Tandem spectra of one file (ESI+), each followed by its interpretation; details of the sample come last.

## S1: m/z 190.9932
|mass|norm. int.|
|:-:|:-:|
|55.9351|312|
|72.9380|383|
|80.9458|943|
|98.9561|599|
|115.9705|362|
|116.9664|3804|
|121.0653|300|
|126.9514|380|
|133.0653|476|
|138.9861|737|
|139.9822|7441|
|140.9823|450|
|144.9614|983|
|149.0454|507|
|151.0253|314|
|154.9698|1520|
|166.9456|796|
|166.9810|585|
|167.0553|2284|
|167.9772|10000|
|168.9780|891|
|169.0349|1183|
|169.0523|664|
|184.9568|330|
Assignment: Reads as inorganic or metal-containing ion. (p = 0.80). tR 2.0 min.

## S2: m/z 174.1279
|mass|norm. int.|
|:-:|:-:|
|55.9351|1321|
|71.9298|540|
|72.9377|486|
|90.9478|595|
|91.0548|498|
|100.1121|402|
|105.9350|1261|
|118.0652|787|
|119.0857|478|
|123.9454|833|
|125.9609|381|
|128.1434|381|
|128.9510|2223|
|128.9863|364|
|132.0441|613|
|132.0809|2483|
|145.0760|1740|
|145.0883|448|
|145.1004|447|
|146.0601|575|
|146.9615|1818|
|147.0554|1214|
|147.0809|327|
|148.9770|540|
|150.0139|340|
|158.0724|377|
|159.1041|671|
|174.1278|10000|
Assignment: Tentative composition C12H16N+. tR 2.0 min.

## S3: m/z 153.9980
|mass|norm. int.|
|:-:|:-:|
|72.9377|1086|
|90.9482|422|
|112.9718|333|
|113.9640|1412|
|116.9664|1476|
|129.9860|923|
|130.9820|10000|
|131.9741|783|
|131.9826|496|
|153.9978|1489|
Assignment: Reads as inorganic or metal-containing ion. (p = 0.80). tR 2.1 min.

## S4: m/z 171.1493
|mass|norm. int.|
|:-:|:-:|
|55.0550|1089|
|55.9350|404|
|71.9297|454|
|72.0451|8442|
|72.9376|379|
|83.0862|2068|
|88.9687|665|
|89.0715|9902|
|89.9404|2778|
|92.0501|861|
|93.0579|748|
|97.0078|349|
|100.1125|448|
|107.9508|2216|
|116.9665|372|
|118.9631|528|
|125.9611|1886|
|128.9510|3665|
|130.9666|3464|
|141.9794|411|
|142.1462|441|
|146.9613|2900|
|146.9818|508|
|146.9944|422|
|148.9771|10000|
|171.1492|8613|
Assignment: Tentative composition C9H19N2O+. tR 2.1 min.

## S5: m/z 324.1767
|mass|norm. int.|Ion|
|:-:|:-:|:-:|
|68.0501|402|C4H6N+|
|84.0448|464|C4H6NO+|
|102.0553|1345|C4H8NO2+|
|115.0391|645|C5H7O3+|
|144.0658|1516|C6H10NO3+|
|145.0978|884|C6H13N2O2+|
|162.0762|2996|C6H12NO4+|
|163.1078|10000|C6H15N2O3+|
|164.1104|529||
|173.0927|304||
|187.1081|318||
|205.1184|626|C8H17N2O4+|
Assignment: C12H26N3O7+; most likely C12H25N3O7 as [M+H]+. No structure assigned. Class: Organooxygen compounds. (p = 0.99). tR 2.1 min.
Structure candidates for C12H25N3O7 [M+H]+, most likely first: 4-O-(6-Amino-6-deoxy-glucopyranosyl)-2-deoxy-streptamine, NCC1OC(OC2C(N)CC(N)C(O)C2O)C(O)C(O)C1O: 0.27 | Paromamine, NC1CC(N)C(OC2OC(CO)C(O)C(O)C2N)C(O)C1O: 0.21 | Tobramycin, fragment AB or degraded, NC1CC(N)C(OC2OC(CO)C(O)C(N)C2O)C(O)C1O: 0.10 | not listed: 0.42

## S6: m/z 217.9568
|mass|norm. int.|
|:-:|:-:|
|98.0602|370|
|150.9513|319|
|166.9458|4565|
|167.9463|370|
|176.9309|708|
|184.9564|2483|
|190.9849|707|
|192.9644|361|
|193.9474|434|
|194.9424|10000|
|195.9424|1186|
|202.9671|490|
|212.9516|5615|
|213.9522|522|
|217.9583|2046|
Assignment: Reads as inorganic or metal-containing ion. (p = 0.80). tR 2.1 min.

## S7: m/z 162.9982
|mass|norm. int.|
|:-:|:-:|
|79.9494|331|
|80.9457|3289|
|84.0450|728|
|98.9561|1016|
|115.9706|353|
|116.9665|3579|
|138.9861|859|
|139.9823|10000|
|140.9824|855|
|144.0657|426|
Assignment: Reads as inorganic or metal-containing ion. (p = 0.80). tR 2.1 min.

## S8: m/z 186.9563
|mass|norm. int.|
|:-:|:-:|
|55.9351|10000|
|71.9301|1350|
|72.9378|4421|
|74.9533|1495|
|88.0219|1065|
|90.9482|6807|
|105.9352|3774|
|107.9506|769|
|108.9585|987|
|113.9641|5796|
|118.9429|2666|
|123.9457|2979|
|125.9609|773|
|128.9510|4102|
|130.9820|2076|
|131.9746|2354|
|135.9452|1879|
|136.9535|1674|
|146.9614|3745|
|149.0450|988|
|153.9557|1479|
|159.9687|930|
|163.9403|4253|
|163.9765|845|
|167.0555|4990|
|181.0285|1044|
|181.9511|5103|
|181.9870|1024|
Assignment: Reads as inorganic or metal-containing ion. (p = 0.80). tR 2.1 min.

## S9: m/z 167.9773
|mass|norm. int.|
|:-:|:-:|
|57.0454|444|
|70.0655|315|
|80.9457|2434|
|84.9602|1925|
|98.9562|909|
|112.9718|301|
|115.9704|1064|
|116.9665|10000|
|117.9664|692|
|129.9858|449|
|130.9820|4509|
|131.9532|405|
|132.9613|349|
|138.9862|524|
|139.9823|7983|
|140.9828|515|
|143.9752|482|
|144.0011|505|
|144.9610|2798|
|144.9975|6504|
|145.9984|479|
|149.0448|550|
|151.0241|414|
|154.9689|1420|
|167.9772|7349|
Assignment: Reads as inorganic or metal-containing ion. (p = 0.80). tR 2.1 min.

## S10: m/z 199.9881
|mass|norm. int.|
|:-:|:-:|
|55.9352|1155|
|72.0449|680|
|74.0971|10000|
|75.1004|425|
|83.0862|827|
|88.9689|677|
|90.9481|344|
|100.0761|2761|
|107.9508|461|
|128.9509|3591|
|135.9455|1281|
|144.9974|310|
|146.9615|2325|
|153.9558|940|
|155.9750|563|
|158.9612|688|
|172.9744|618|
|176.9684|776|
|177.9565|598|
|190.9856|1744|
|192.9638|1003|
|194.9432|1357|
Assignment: Reads as inorganic or metal-containing ion. (p = 0.80). tR 2.1 min.

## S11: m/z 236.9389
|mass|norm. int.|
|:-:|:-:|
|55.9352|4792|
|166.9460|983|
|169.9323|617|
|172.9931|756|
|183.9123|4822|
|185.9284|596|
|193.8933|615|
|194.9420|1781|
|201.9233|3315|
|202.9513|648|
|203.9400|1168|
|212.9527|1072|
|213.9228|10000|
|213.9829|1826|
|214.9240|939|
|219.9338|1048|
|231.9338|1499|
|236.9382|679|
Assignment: Reads as inorganic or metal-containing ion. (p = 0.80). tR 2.1 min.

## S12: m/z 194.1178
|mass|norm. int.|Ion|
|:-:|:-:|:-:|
|58.0658|2756|C3H8N+|
|61.8885|308||
|79.0217|293||
|81.0705|335||
|89.0602|1159||
|110.8832|385||
|134.0237|385||
|135.0442|9189|C8H7O2+|
|136.0480|814||
|138.0664|699||
|141.9699|717||
|141.9804|653||
|149.0603|385|C9H9O2+|
|166.9460|1401||
|169.0180|449||
|169.9742|770||
|170.9742|833||
|171.9966|500||
|184.9566|966||
|194.1178|10000|precursor|
Assignment: Tentative composition C11H16NO2+. (p = 0.66). tR 2.1 min.
Structure candidates for C11H16NO2 [M]+, most likely first: (3-carboxyphenyl)methyl-trimethylazanium, C[N+](C)(C)Cc1cccc(C(=O)O)c1: 0.47 | (4-carboxyphenyl)methyl-trimethylazanium, C[N+](C)(C)Cc1ccc(C(=O)O)cc1: 0.05 | not listed: 0.48

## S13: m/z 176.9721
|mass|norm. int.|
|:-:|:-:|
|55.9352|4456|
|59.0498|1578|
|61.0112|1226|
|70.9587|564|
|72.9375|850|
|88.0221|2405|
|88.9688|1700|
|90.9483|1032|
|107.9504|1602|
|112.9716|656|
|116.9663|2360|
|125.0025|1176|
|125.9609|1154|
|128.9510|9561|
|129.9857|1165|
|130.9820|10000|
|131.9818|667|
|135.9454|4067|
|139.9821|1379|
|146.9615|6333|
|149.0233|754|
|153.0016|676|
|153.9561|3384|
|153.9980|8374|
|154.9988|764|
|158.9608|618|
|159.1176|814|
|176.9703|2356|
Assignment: Reads as inorganic or metal-containing ion. (p = 0.80). tR 2.1 min.

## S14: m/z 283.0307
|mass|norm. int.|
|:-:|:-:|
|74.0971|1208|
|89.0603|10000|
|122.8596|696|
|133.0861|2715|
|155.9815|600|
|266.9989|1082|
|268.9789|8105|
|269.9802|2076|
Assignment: Reads as inorganic or metal-containing ion. A better scan would help confirm this. (p = 0.78). tR 2.1 min.

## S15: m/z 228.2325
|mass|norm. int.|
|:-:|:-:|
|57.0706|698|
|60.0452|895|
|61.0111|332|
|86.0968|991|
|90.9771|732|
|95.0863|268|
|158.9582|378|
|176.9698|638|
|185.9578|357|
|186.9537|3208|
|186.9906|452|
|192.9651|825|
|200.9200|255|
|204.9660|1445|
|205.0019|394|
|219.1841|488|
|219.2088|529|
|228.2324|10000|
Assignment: Tentative composition C14H30NO+. A better scan would help confirm this. tR 2.1 min.

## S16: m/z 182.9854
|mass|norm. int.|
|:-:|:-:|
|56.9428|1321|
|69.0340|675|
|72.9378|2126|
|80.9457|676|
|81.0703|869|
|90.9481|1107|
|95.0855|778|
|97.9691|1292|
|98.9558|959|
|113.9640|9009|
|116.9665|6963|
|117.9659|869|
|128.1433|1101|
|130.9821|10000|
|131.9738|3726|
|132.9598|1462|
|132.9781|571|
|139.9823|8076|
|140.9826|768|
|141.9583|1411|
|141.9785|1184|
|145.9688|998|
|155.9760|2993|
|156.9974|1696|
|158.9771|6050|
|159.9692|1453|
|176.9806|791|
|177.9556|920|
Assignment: Reads as inorganic or metal-containing ion. (p = 0.80). tR 2.1 min.

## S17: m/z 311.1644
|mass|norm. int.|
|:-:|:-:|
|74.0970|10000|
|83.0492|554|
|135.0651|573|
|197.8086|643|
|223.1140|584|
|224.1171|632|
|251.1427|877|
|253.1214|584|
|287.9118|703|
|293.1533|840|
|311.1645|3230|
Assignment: Composition C20H23O3+; not identified further. Another ion of the same compound would help confirm this. Some main peaks are unassigned, so the spectrum may be mixed. tR 2.1 min.

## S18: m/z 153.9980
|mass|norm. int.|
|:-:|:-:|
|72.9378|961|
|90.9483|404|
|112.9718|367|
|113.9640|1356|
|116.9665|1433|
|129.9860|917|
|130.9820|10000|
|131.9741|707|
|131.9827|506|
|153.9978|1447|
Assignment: Reads as inorganic or metal-containing ion. (p = 0.80). tR 2.2 min.

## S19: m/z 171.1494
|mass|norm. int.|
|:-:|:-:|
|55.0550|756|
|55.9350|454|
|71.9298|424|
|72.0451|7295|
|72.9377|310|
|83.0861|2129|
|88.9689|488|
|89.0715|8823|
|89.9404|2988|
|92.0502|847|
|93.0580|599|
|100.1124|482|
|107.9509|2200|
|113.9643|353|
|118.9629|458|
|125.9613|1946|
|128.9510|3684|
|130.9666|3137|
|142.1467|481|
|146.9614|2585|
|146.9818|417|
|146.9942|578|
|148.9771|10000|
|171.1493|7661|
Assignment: Tentative composition C9H19N2O+. tR 2.2 min.

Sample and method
MS platform: Q Exactive HF
Preparation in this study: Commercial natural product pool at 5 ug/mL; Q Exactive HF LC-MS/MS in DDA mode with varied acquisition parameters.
Run details: method: DDA, isolation window setting 3; dose: 5 ug/mL; material: commercial natural products pool
Data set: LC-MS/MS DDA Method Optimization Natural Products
